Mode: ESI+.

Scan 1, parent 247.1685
247.1702=11
189.1132=4
165.1162=11
162.9088=4
145.9646=3
135.9721=4
125.0904=11
124.1208=3
124.0870=100 [C6H10N3+]
118.9691=3
Interpretation: Tentative composition C12H19N6+. This scan alone may not settle the call. (p = 0.90). Eluted at 7.0 min.

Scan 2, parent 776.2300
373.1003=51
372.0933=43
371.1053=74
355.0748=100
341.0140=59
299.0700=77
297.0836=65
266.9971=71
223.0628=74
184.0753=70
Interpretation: Reads as siloxane background ion. This scan alone may not settle the call. (p = 0.83). Eluted at 6.4 min.

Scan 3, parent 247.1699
247.1672=26 [C12H19N6+ precursor]
189.1149=4 [C10H13N4+]
188.0605=3
149.0922=4
148.0855=7 [C8H10N3+]
125.0899=12
124.0871=100 [C6H10N3+]
117.1314=4
107.0609=3
80.9477=4
Interpretation: Tentative composition C12H19N6+. (p = 0.74). Eluted at 6.0 min.

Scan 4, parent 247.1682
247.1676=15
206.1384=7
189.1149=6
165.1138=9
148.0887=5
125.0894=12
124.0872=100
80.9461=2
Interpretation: Tentative composition C16H23O2+. (p = 0.54). Eluted at 7.4 min.

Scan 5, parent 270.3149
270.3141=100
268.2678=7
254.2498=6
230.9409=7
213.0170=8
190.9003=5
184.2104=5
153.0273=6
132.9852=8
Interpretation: Tentative composition C18H40N+. This scan alone may not settle the call. Eluted at 7.1 min.

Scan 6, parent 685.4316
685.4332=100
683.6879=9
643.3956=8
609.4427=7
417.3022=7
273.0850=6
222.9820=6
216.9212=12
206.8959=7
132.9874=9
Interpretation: Reads as siloxane background ion. This scan alone may not settle the call. (p = 0.78). Eluted at 7.2 min.

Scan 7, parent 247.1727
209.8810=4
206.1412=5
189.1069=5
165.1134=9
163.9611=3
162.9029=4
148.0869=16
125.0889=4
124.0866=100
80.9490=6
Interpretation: Tentative composition C16H23O2+. (p = 0.54). Eluted at 7.3 min.

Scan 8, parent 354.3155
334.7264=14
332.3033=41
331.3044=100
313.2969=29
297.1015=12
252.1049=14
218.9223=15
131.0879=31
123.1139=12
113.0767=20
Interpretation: No annotation. Eluted at 5.6 min.

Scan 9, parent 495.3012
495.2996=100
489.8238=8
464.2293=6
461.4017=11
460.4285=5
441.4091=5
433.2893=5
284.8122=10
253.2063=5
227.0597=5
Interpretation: Ion formula C29H45NaO3P+; adduct and structure open. Another ion of the same compound would help confirm this. Eluted at 5.9 min.

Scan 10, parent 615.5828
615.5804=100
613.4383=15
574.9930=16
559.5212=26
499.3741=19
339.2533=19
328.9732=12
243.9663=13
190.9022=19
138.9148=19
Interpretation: Tentative composition C38H76N2NaO2+. Another ion of the same compound would help confirm this. Eluted at 6.1 min.

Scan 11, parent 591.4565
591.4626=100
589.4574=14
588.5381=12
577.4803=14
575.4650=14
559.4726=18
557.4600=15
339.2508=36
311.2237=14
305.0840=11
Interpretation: Tentative composition C36H63O6+. This scan alone may not settle the call. Eluted at 5.7 min.

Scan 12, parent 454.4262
454.4237=38 [C28H56NO3+ precursor]
437.4170=30
436.4150=100 [C28H54NO2+]
419.3874=5 [C28H51O2+]
408.4217=7 [C27H54NO+]
270.3141=28 [C18H40N+]
268.2990=9 [C18H38N+]
184.1326=16 [C10H18NO2+]
166.1235=43 [C10H16NO+]
139.1307=5
Interpretation: [M+H]+ of C28H55NO3; a weak lead is 10-(octadecylamino)-10-oxodecanoic acid, CCCCCCCCCCCCCCCCCCNC(=O)CCCCCCCCC(=O)O or something close to it. Class: Fatty Acyls. (p = 0.63). Eluted at 5.9 min.
Ranked candidates for C28H55NO3 [M+H]+: 10-(octadecylamino)-10-oxodecanoic acid, CCCCCCCCCCCCCCCCCCNC(=O)CCCCCCCCC(=O)O: 0.63; not listed: 0.37

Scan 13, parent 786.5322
786.5263=5 [C42H77NO10P+ precursor]
784.5896=34
782.5638=11
619.4969=7 [C38H67O6+]
462.7167=3
354.2823=3
284.8128=6
186.0784=4
185.0770=7
184.0741=100
Interpretation: Tentative composition C42H77NO10P+. Class: Glycerophospholipids. This scan alone may not settle the call. (p = 0.76). Eluted at 6.2 min.

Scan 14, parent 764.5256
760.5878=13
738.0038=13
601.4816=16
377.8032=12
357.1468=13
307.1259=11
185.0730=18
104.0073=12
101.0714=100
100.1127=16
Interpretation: Tentative composition C43H75NO8P+. This scan alone may not settle the call. Eluted at 6.3 min.

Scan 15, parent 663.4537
663.4600=100 [C42H64O4P+ precursor]
661.5128=16
608.3930=53
607.3870=83 [C38H56O4P+]
552.3353=36
551.3378=48
496.2627=16
495.2675=69 [C30H40O4P+]
440.2108=19
439.2024=21 [C26H32O4P+]
Interpretation: [M+H]+ of C42H63O4P; a weak lead is Tris(2,4-di-tert-butylphenyl)phosphate, CC(C)(C)c1ccc(OP(=O)(Oc2ccc(C(C)(C)C)cc2C(C)(C)C)Oc2ccc(C(C)(C)C)cc2C(C)(C)C)c(C(C)(C)C)c1 or something close to it. Class: Organic phosphoric acids and derivatives. (p = 0.58). Eluted at 6.2 min.
Ranked candidates for C42H63O4P [M+H]+: Tris(2,4-di-tert-butylphenyl)phosphate, CC(C)(C)c1ccc(OP(=O)(Oc2ccc(C(C)(C)C)cc2C(C)(C)C)Oc2ccc(C(C)(C)C)cc2C(C)(C)C)c(C(C)(C)C)c1: 0.43; tris(2,6-ditert-butylphenyl) phosphate, CC(C)(C)c1cccc(C(C)(C)C)c1OP(=O)(Oc1c(C(C)(C)C)cccc1C(C)(C)C)Oc1c(C(C)(C)C)cccc1C(C)(C)C: 0.05; not listed: 0.52

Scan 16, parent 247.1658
247.1631=21
234.8564=5
217.8799=6
206.1371=9
165.1139=15 [C8H13N4+]
163.9577=6
150.1069=5
125.0883=17
124.0870=100 [C6H10N3+]
83.0609=6 [C4H7N2+]
Interpretation: Ion formula C12H19N6+; adduct and structure open. This scan alone may not settle the call. (p = 0.93). Eluted at 5.6 min.

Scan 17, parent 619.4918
619.4926=100 [C36H68NaO6+ precursor]
617.4787=26
558.0109=3
540.0070=6
476.0014=2
341.2586=2
339.2516=31
337.2316=7 [C18H34NaO4+]
269.9368=2
239.1508=2 [C10H23O6+]
Interpretation: Tentative composition C36H68NaO6+. Another ion of the same compound would help confirm this. (p = 0.76). Eluted at 5.9 min.

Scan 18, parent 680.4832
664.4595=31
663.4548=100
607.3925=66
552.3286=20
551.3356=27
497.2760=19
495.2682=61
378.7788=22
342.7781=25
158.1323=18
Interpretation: Tentative composition C42H67NO4P+. Eluted at 6.2 min.

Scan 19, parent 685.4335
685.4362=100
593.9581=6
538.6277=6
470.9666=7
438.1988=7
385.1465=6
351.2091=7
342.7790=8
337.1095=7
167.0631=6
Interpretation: Tentative composition C42H63NaO4P+. Another ion of the same compound would help confirm this. Eluted at 6.1 min.

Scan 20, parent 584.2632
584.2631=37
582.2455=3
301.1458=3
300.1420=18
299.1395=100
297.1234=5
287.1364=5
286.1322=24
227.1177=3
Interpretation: Tentative formulas, best first: C35H38NO7+ (score 0.12, explains 100%). Eluted at 5.8 min.

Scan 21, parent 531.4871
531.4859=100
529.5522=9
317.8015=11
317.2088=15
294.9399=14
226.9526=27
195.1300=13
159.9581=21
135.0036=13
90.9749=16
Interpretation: Ion formula C32H64N2NaO2+; adduct and structure open. Another ion of the same compound would help confirm this. Much of the strong signal is not assigned to this ion. Eluted at 7.1 min.

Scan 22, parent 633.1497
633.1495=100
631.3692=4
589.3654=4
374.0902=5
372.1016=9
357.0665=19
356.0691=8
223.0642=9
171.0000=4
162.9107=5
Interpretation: Tentative composition C27H30NaO16+. Another ion of the same compound would help confirm this. Eluted at 5.7 min.

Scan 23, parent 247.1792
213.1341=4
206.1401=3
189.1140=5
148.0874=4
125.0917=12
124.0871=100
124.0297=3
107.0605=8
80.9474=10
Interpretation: Tentative formulas, best first: C15H23N2O+ (score 0.34, explains 70%). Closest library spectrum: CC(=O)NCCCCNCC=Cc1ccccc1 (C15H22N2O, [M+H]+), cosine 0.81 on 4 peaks; too weak to name it. Eluted at 6.8 min.

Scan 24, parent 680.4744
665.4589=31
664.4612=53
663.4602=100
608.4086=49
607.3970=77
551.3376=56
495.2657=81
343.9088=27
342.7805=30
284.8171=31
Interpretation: Tentative composition C42H67NO4P+. This scan alone may not settle the call. Eluted at 6.2 min.

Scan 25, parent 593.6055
593.5977=78 [C38H77N2O2+ precursor]
591.4654=27
405.1940=14
328.3330=18
327.3354=26 [C20H43N2O+]
311.3060=16 [C19H39N2O+]
310.3088=100 [C20H40NO+]
309.3230=33 [C20H41N2+]
179.1795=17 [C13H23+]
158.9960=14
Interpretation: Tentative composition C38H77N2O2+. This scan alone may not settle the call. (p = 0.62). Eluted at 6.2 min.
Ranked candidates for C38H76N2O2 [M+H]+: CCCCCCCCCCCCCCCCCC(=O)NCCNC(=O)CCCCCCCCCCCCCCCCC: 0.35; not listed: 0.65

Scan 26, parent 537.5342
537.5346=38 [C34H69N2O2+ precursor]
519.5280=3
470.9598=3
300.3186=8
299.3070=47 [C18H39N2O+]
284.8126=3
284.2807=4
283.2852=29
282.2793=100 [C18H36NO+]
281.2957=37 [C18H37N2+]
Interpretation: [M+H]+ of C34H68N2O2; a weak lead is N-[2-(hexadecanoylamino)ethyl]hexadecanamide, CCCCCCCCCCCCCCCC(=O)NCCNC(=O)CCCCCCCCCCCCCCC or something close to it. Class: Fatty Acyls. (p = 0.65). Eluted at 6.1 min.
Ranked candidates for C34H68N2O2 [M+H]+: N-[2-(hexadecanoylamino)ethyl]hexadecanamide, CCCCCCCCCCCCCCCC(=O)NCCNC(=O)CCCCCCCCCCCCCCC: 0.65; not listed: 0.35

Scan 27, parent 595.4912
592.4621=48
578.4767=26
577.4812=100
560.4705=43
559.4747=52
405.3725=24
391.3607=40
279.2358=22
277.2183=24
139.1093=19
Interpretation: Tentative composition C36H67O6+. Eluted at 5.7 min.

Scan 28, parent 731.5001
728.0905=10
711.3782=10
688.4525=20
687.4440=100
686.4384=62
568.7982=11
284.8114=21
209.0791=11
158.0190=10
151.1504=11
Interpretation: Tentative composition C41H73NaO7P+. Another ion of the same compound would help confirm this. Much of the strong signal is not assigned to this ion. Eluted at 6.2 min.

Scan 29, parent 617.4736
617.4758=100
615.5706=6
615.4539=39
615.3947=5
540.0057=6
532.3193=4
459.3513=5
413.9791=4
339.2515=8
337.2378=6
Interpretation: Tentative composition C36H66NaO6+. This scan alone may not settle the call. Eluted at 5.7 min.

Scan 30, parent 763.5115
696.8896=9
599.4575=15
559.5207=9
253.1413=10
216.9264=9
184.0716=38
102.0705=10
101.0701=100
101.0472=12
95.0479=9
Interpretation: Fragments with one fitting formula: 101.0701 C4H9N2O+. Eluted at 6.3 min.

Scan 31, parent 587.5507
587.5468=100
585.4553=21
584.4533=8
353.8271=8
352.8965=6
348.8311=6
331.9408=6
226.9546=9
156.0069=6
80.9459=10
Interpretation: Ion formula C36H72N2NaO2+; adduct and structure open. Another ion of the same compound would help confirm this. Eluted at 7.4 min.

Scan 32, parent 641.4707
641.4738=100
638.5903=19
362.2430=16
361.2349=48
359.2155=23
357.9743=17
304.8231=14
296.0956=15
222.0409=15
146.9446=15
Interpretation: Tentative composition C40H65O6+. This scan alone may not settle the call. Much of the strong signal is not assigned to this ion. Eluted at 5.9 min.

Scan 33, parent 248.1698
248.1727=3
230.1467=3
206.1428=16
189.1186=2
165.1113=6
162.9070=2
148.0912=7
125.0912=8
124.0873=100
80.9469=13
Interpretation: Tentative composition C12H19N6+. The selected precursor is its M+1 isotope peak. (p = 0.90). Eluted at 6.7 min.

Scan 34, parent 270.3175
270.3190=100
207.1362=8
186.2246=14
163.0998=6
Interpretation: Ion formula C18H40N+; adduct and structure open. This scan alone may not settle the call. Eluted at 6.7 min.

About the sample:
Source: Homo sapiens
MS platform: maXis
Preparation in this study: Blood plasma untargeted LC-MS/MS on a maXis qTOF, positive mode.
Clinical group: after antibiotics
Time: 480 min after dosing
Material: blood plasma
Treatment: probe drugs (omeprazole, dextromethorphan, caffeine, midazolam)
Dataset: INN - Drug Metabolism Blood
Accession: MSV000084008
